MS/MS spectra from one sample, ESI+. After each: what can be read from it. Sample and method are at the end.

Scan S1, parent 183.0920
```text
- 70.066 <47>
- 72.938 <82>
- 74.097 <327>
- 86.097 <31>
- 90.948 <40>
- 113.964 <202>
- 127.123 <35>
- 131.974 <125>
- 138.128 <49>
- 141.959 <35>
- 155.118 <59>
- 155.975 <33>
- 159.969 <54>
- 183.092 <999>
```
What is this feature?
Best ion formula, uncertain: C12H11N2+. Another ion of the same compound would help confirm this. tR 111 s.

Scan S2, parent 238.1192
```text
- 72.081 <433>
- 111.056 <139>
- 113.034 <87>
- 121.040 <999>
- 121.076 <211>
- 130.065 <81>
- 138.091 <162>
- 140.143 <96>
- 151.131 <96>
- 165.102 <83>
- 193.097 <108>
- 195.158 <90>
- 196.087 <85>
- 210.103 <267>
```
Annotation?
Likely formula C11H15N3O3 ([M+H]+, ion C11H16N3O3+). Confidence 0.71. tR 112 s.
Assigned peaks: 193.097 C10H13N2O2+ (CH3NO lost); 165.102 C9H13N2O+ (C2H3NO2 lost); 138.091 C8H12NO+; 130.065 C9H8N+; 121.076 C7H9N2+; 121.040 C6H5N2O+; 113.034 C4H5N2O2+; 111.056 C5H7N2O+; 72.081 C4H10N+

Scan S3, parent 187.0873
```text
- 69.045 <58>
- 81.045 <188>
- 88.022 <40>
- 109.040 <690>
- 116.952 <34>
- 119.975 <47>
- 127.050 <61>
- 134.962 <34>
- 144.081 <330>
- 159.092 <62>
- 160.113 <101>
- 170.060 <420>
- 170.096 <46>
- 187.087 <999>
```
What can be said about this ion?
Likely formula C11H10N2O ([M+H]+, ion C11H11N2O+). Confidence 0.84. tR 120 s.
Assigned peaks: 187.087 precursor; 170.060 C11H8NO+ (NH3 lost); 159.092 C10H11N2+ (CO lost); 144.081 C10H10N+ (HNCO lost); 109.040 C5H5N2O+ (C6H6 lost); 81.045 C4H5N2+; 69.045 C3H5N2+

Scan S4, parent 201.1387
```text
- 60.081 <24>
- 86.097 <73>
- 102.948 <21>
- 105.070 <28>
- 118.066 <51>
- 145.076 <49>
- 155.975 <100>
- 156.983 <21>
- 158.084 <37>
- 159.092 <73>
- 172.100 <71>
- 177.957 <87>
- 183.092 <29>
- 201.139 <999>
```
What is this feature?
Composition C13H17N2+; not identified further. Confidence 0.93. tR 120 s.
Assigned peaks: 201.139 precursor; 172.100 C11H12N2+•; 159.092 C10H11N2+ (C3H6 lost); 158.084 C10H10N2+•; 145.076 C9H9N2+ (C4H8 lost); 118.066 C8H8N+ (C5H9N lost); 105.070 C8H9+ (C5H8N2 lost); 86.097 C5H12N+; 60.081 C3H10N+

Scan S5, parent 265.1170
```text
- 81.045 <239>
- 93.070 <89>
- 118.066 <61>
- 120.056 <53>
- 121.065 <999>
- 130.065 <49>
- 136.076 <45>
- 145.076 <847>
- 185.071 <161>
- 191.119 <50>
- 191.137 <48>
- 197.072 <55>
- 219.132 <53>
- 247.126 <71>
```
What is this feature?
By mass alone: 145.076 C9H9N2+, 121.065 C8H9O+, 120.056 C6H6N3+, 118.066 C8H8N+, 93.070 C7H9+. Formula: undetermined. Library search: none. tR 121 s.

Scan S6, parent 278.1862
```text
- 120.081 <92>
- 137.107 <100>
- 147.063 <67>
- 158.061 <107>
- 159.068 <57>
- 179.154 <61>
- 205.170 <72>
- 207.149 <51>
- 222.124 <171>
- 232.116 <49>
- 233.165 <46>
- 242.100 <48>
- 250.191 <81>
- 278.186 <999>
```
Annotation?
Mass differences fit CO to 250.191, CH3NO to 233.165, C4H8 to 222.124. Formula candidates: C15H24N3O2+, score 0.69. If right, neutral C15H23N3O2, [M+H]+. If C15H24N3O2+: main product ions: 233.165 C14H21N2O+, 222.124 C11H16N3O2+, 207.149 C12H19N2O+, 205.170 C13H21N2+, 179.154 C11H19N2+, 137.107 C8H13N2+, 120.081 C8H10N+. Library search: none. tR 121 s.

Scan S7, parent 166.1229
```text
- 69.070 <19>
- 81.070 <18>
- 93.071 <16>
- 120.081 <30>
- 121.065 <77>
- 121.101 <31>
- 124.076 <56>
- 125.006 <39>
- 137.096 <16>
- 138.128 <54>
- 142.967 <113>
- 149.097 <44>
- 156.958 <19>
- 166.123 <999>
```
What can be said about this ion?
Composition C10H16NO+; not identified further. Confidence 0.99. tR 123 s.
Assigned peaks: 166.123 precursor; 149.097 C10H13O+ (NH3 lost); 138.128 C9H16N+ (CO lost); 137.096 C9H13O+ (CH3N lost); 124.076 C7H10NO+ (C3H6 lost); 121.101 C9H13+ (CH3NO lost); 121.065 C8H9O+ (C2H7N lost); 120.081 C8H10N+ (C2H6O lost); 93.071 C7H9+ (C3H7NO lost); 81.070 C6H9+ (C4H7NO lost); 69.070 C5H9+ (C5H7NO lost)

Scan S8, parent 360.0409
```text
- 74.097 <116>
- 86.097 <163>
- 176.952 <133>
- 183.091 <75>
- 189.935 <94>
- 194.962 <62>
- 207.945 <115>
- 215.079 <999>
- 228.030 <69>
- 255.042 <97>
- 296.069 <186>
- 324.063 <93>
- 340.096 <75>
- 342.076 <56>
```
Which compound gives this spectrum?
By mass alone: 86.097 C5H12N+, 74.097 C4H12N+. Possible markers: 86.097 (leucine or isoleucine immonium). Formula: undetermined. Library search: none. tR 123 s.

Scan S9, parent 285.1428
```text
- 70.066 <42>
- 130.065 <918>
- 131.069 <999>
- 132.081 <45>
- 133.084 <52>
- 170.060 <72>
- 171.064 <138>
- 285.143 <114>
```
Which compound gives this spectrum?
[M+H]+ of C16H17N3O2: cyclo(L-Trp-L-Pro), O=C1NC(Cc2c[nH]c3ccccc23)C(=O)N2CCCC12, or an isomer much like it. What was isolated is the M+1 isotope of that ion. Confidence 0.91. tR 124 s.

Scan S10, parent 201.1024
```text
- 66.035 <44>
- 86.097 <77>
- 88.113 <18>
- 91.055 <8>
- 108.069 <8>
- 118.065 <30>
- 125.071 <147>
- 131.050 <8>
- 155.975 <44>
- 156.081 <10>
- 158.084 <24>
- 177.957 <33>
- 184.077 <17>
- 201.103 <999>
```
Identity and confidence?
Likely formula C12H12N2O ([M+H]+, ion C12H13N2O+). Confidence 0.74. tR 129 s.
Assigned peaks: 201.103 precursor; 184.077 C12H10NO+ (NH3 lost); 158.084 C10H10N2+•; 156.081 C11H10N+ (CH3NO lost); 131.050 C9H7O+ (C3H6N2 lost); 125.071 C6H9N2O+ (C6H4 lost); 118.065 C8H8N+ (C4H5NO lost); 91.055 C7H7+; 66.035 C4H4N+

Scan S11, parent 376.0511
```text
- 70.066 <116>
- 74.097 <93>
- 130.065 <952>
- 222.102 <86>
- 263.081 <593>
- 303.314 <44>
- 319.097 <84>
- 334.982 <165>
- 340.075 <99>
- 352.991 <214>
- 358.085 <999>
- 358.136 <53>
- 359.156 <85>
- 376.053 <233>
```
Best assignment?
By mass alone: 130.065 C9H8N+, 74.097 C4H12N+, 70.066 C4H8N+. Possible markers: 130.065 (indole methylene). Formula: undetermined. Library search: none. tR 133 s.

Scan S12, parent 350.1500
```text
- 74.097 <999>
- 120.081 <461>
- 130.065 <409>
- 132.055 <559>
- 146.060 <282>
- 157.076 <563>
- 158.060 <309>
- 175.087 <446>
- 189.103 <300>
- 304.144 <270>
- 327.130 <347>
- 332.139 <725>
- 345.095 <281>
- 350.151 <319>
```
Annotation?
[M+H]+ of C20H19N3O3; a weak lead is O=C1NC(Cc2ccccc2)C(=O)N2C1CC1(O)c3ccccc3NC21 or something close to it. Confidence 0.64. tR 135 s.
Possible structures for C20H19N3O3 [M+H]+ (probability): O=C1NC(Cc2ccccc2)C(=O)N2C1CC1(O)c3ccccc3NC21 64%; something else 36%
Assigned peaks: 350.151 precursor; 332.139 C20H18N3O2+ (H2O lost); 304.144 C19H18N3O+ (CH2O2 lost); 189.103 C11H13N2O+; 175.087 C10H11N2O+; 158.060 C10H8NO+; 157.076 C10H9N2+; 146.060 C9H8NO+; 132.055 C7H6N3+; 130.065 C9H8N+; 120.081 C8H10N+; 74.097 C4H12N+

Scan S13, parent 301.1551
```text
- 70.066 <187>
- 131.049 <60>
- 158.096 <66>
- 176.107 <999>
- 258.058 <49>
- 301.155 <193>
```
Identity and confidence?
Likely formula C17H20N2O3 ([M+H]+, ion C17H21N2O3+). Confidence 0.73. tR 135 s.
Assigned peaks: 301.155 precursor; 176.107 C11H14NO+; 158.096 C11H12N+; 131.049 C9H7O+; 70.066 C4H8N+

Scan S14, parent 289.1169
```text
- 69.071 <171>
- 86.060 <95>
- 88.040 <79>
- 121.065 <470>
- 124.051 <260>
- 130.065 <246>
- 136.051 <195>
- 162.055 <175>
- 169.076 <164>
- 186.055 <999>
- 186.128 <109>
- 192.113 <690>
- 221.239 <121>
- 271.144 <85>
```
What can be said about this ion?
By mass alone: 130.065 C9H8N+, 124.051 C5H6N3O+, 121.065 C8H9O+, 86.060 C4H8NO+. Possible markers: 130.065 (indole methylene). Formula: undetermined. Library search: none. tR 135 s.

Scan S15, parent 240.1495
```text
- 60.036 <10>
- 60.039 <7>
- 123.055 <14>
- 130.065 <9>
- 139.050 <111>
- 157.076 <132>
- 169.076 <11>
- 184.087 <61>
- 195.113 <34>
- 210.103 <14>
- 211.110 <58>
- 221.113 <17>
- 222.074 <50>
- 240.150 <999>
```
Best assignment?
Best ion formula, uncertain: C15H18N3+. Confidence 0.83. tR 142 s.
Possible structures for C15H17N3 [M+H]+ (probability): CCC(C)c1ncc(-c2c[nH]c3ccccc23)[nH]1 (in silico) 13%; something else 87%
Assigned peaks: 240.150 precursor; 211.110 C13H13N3+•; 210.103 C13H12N3+ (C2H6 lost); 184.087 C11H10N3+ (C4H8 lost); 169.076 C11H9N2+ (C4H9N lost); 157.076 C10H9N2+ (C5H9N lost); 130.065 C9H8N+

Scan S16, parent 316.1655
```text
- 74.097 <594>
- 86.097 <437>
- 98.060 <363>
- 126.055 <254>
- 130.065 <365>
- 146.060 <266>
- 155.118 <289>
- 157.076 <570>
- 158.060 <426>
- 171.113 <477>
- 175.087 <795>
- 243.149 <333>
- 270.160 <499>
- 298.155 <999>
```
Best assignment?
[M+H]+ of C17H21N3O3; a weak lead is CC(C)CC1NC(=O)C2CC3(O)c4ccccc4NC3N2C1=O or something close to it. Confidence 0.57. tR 143 s.
Possible structures for C17H21N3O3 [M+H]+ (probability): CC(C)CC1NC(=O)C2CC3(O)c4ccccc4NC3N2C1=O 57%; CCC(C)C1NC(=O)C2CC3(O)c4ccccc4NC3N2C1=O (in silico) 8%; something else 35%
Assigned peaks: 298.155 C17H20N3O2+ (H2O lost); 270.160 C16H20N3O+ (CH2O2 lost); 243.149 C15H19N2O+ (C2H3NO2 lost); 175.087 C10H11N2O+; 171.113 C8H15N2O2+; 158.060 C10H8NO+; 157.076 C10H9N2+; 155.118 C8H15N2O+; 146.060 C9H8NO+; 130.065 C9H8N+; 126.055 C6H8NO2+; 98.060 C5H8NO+; 86.097 C5H12N+; 74.097 C4H12N+

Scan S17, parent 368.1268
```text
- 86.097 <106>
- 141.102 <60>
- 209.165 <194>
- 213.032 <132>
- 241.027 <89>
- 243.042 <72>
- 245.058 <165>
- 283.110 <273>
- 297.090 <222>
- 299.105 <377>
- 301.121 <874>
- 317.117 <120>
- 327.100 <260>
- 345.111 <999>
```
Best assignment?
Probably not a sample metabolite as such: iron adduct ion, FeC15H26N3O4+. Confidence 0.84. tR 146 s.

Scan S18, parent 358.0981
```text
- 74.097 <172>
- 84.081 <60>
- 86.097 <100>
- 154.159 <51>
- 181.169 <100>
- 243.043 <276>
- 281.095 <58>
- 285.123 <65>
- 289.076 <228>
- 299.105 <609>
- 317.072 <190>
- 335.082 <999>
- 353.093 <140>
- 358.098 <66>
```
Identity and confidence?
By mass alone: 154.159 C10H20N+, 86.097 C5H12N+, 84.081 C5H10N+. Formula: undetermined. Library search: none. tR 146 s.

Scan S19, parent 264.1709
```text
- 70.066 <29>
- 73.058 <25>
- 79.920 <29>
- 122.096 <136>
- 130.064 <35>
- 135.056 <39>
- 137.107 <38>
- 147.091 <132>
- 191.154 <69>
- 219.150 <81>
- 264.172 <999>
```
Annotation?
Best ion formula, uncertain: C14H22N3O2+. Confidence 0.81. tR 146 s.
Assigned peaks: 264.172 precursor; 219.150 C13H19N2O+ (CH3NO lost); 191.154 C12H19N2+ (C2H3NO2 lost); 147.091 C9H11N2+; 137.107 C8H13N2+; 135.056 C7H7N2O+; 130.064 C9H8N+; 122.096 C8H12N+; 70.066 C4H8N+

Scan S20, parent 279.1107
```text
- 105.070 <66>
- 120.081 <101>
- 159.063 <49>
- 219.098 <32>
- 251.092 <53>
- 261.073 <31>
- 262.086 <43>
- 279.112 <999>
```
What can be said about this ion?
Likely formula C15H16N2O2 ([M+Na]+, ion C15H16N2NaO2+). Another ion of the same compound would help confirm this. Confidence 0.79. tR 147 s.
Assigned peaks: 279.112 precursor; 251.092 C14H14NNaO2+•; 120.081 C8H10N+; 105.070 C8H9+

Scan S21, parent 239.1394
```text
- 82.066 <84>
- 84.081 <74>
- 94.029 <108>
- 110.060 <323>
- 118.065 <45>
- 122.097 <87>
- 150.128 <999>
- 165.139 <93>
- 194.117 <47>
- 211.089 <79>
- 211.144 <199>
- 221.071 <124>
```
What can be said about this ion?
Best ion formula, uncertain: C12H19N2O3+. Confidence 0.59. tR 149 s.
Assigned peaks: 211.144 C11H19N2O2+ (CO lost); 194.117 C11H16NO2+ (CH3NO lost); 165.139 C10H17N2+ (C2H2O3 lost); 150.128 C10H16N+ (C2H3NO3 lost); 122.097 C8H12N+; 118.065 C8H8N+; 110.060 C6H8NO+; 94.029 C5H4NO+; 84.081 C5H10N+; 82.066 C5H8N+

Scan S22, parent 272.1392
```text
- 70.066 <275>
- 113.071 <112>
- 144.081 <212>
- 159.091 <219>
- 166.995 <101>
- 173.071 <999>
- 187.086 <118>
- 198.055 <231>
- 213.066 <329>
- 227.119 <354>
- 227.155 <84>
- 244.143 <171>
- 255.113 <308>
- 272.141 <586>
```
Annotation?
Best ion formula, uncertain: C15H18N3O2+. Confidence 0.59. tR 150 s.
Assigned peaks: 272.141 precursor; 255.113 C15H15N2O2+ (NH3 lost); 227.119 C14H15N2O+ (CH3NO lost); 213.066 C12H9N2O2+ (C3H9N lost); 198.055 C12H8NO2+ (C3H10N2 lost); 187.086 C11H11N2O+ (C4H7NO lost); 173.071 C10H9N2O+ (C5H9NO lost); 159.091 C10H11N2+; 144.081 C10H10N+; 113.071 C5H9N2O+; 70.066 C4H8N+

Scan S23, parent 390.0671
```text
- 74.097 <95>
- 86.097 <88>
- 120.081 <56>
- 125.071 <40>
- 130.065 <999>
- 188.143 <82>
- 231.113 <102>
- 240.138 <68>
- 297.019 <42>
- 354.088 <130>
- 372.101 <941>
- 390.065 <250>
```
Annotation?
By mass alone: 130.065 C9H8N+, 120.081 C8H10N+, 86.097 C5H12N+. Possible markers: 130.065 (indole methylene). Formula: undetermined. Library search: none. tR 151 s.

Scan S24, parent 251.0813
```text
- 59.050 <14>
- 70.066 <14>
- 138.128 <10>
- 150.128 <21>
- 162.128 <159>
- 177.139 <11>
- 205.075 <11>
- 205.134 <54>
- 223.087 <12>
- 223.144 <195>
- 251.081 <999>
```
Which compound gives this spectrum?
By mass alone: 70.066 C4H8N+. Formula: undetermined. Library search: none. tR 152 s.

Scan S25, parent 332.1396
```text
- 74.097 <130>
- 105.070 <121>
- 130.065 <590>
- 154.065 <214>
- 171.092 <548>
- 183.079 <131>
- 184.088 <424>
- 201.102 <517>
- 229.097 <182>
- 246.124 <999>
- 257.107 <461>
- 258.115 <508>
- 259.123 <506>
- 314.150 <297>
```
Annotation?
Best ion formula, uncertain: C20H18N3O2+. Another ion of the same compound would help confirm this. Confidence 0.85. tR 154 s.
Assigned peaks: 259.123 C18H15N2+ (C2H3NO2 lost); 258.115 C18H14N2+•; 257.107 C18H13N2+ (C2H5NO2 lost); 229.097 C13H13N2O2+; 201.102 C12H13N2O+; 184.088 C11H10N3+; 183.079 C11H9N3+•; 171.092 C11H11N2+; 154.065 C11H8N+; 130.065 C9H8N+; 105.070 C8H9+

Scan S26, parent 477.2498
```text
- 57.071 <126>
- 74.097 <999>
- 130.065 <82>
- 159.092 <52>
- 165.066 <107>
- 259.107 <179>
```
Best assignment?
By mass alone: 159.092 C10H11N2+, 130.065 C9H8N+. Formula: undetermined. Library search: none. tR 156 s.

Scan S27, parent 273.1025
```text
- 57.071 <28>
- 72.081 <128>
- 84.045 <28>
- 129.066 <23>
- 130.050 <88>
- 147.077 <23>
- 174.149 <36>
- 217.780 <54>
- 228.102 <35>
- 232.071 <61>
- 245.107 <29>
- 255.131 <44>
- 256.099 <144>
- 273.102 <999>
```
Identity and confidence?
Mass differences fit CO to 245.107. By mass alone: 147.077 C5H11N2O3+, 130.050 C5H8NO3+, 129.066 C5H9N2O2+, 84.045 C4H6NO+. Possible markers: 84.045 (glutamate or glutamine fragment). Formula: undetermined. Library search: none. tR 159 s.

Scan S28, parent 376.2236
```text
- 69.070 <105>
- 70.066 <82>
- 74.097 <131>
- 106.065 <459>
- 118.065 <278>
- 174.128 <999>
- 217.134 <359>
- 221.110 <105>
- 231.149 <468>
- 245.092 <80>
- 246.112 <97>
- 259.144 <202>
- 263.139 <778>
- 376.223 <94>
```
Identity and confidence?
Best ion formula, uncertain: C20H30N3O4+. Class: Carboxylic acids and derivatives. Confidence 0.88. tR 161 s.
Assigned peaks: 376.223 precursor; 263.139 C14H19N2O3+; 259.144 C15H19N2O2+; 246.112 C14H16NO3+; 245.092 C13H13N2O3+; 231.149 C14H19N2O+; 217.134 C13H17N2O+; 174.128 C12H16N+; 118.065 C8H8N+; 106.065 C7H8N+; 74.097 C4H12N+; 70.066 C4H8N+; 69.070 C5H9+

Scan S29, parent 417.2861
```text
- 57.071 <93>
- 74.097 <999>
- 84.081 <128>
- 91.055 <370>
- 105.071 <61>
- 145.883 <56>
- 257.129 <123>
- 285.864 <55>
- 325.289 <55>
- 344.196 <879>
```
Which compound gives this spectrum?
By mass alone: 91.055 C7H7+, 84.081 C5H10N+. Possible markers: 91.055 (benzyl or tropylium). Formula: undetermined. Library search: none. tR 164 s.

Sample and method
Sample origin: Bacillus subtilis
Study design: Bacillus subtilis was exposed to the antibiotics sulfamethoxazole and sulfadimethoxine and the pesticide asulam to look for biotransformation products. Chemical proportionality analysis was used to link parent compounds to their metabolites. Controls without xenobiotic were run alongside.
Run details: treatment: untreated control
Project: ChemProp2-Xenobiotic Metabolism
Accession: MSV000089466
